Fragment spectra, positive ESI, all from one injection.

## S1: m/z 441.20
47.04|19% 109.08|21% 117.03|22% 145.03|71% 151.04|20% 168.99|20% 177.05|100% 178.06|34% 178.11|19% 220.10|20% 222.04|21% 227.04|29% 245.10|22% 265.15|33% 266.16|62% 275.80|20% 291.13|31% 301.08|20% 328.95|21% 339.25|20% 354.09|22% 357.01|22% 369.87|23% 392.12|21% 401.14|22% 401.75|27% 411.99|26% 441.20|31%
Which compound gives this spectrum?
[M+H]+ of C24H28N2O6; probably Diferuloyl putrescine, COc1cc(C=CC(=O)NCCCCNC(=O)C=Cc2ccc(O)c(OC)c2)ccc1O or a near isomer. It comes off at 1093 s.

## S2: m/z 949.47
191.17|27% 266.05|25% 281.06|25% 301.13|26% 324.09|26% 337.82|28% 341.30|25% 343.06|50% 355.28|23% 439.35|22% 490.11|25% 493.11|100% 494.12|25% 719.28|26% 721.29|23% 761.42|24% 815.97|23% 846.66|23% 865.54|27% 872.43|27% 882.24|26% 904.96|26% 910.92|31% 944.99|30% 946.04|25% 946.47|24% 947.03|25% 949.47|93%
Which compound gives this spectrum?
Best ion formula, uncertain: C47H74NaO18+. It comes off at 1523 s.

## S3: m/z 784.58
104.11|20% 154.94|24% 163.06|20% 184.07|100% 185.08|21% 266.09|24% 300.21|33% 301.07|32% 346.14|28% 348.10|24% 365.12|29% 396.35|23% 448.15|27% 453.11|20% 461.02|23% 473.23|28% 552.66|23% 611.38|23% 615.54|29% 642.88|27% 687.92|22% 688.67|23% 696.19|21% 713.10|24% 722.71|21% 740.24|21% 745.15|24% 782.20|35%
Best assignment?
Best ion formula, uncertain: C44H83NO8P+. It comes off at 1642 s.

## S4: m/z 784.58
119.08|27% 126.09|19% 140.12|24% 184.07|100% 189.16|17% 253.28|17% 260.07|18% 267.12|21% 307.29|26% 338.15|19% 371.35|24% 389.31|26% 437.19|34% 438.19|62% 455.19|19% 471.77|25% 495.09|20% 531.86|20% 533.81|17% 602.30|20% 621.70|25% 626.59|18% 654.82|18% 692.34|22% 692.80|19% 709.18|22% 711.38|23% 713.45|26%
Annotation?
Best ion formula, uncertain: C44H83NO8P+. It comes off at 1767 s.

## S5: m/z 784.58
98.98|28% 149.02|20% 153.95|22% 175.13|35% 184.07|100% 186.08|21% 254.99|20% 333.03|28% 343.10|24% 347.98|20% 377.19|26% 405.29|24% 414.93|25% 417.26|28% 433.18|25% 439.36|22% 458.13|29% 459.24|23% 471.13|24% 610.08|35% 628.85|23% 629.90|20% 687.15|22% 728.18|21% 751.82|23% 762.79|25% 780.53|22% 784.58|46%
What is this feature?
Best ion formula, uncertain: C44H83NO8P+. It comes off at 1867 s.

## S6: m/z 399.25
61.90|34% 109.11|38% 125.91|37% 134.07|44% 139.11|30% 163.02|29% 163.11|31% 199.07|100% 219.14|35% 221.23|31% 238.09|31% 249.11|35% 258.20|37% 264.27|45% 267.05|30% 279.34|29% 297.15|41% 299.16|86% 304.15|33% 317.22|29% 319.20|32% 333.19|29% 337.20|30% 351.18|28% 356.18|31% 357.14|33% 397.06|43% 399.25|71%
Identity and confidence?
Best ion formula, uncertain: C18H40O7P+. A better scan would help confirm this. It comes off at 2115 s.

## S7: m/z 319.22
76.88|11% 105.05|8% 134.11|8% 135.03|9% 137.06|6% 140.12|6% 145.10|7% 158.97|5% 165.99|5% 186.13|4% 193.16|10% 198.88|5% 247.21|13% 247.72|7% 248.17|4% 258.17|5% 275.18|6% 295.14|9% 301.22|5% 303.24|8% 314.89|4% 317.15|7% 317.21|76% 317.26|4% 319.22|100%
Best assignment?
The ion is C18H32NaO3+. This ion alone may not settle the call. It comes off at 2163 s.

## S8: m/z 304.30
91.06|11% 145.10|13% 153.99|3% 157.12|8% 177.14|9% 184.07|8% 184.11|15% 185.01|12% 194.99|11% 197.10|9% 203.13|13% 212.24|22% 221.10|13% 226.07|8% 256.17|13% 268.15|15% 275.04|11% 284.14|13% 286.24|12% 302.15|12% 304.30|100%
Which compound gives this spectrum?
Tentatively Benzododecinium, CCCCCCCCCCCC[N+](C)(C)Cc1ccccc1 or a related isomer (C21H38N, [M]+). It comes off at 2195 s.

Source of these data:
MS platform: maXis
Dose: 10 mg per 100 uL
Run type: medium control
Material: plant feed
Study: Autism MIA mouse model 20140808
